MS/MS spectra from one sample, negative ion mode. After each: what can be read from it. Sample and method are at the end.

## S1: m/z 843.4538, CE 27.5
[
134.037 <106> (C8H6O2-•)
149.061 <35> (C9H9O2-)
160.016 <159>
175.040 <582> (C10H7O3-)
191.071 <73> (C11H11O3-)
193.051 <338> (C10H9O4-)
207.066 <32> (C11H11O4-)
235.061 <236> (C12H11O5-)
295.082 <52> (C14H15O7-)
843.454 <999> (C46H67O14- precursor)
]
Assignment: Likely formula C46H68O14 ([M-H]-, ion C46H67O14-). Confidence 0.83.

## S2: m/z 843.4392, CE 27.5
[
59.014 <87> (C2H3O2-)
71.014 <115> (C3H3O2-)
75.009 <132> (C2H3O3-)
85.029 <127> (C4H5O2-)
89.024 <70> (C3H5O3-)
101.024 <63> (C4H5O3-)
113.024 <242> (C5H5O3-)
131.035 <57> (C5H7O4-)
173.045 <65> (C7H9O5-)
843.439 <999> (C42H67O17- precursor)
]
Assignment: Tentatively CC1(C)CC2C3=CCC4C5(C)CCC(OC6OC(C(=O)O)C(O)C(O)C6OC6OC(CO)C(O)C(O)C6O)C(C)(C)C5CCC4(C)C3(C)C(O)C(O)C2(CO)C(O)C1O or a related isomer (C42H68O17, [M-H]-). Confidence 0.50.

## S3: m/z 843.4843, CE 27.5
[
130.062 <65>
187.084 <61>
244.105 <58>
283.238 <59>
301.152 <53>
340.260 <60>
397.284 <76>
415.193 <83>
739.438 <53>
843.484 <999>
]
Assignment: No formula scored well. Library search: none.

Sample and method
Study organism: Astragalus membranaceus
Acquired on: Q Exactive
Data set: Reference metabolome of Astragalus membranaceus, several tissues, redundant spectra removed
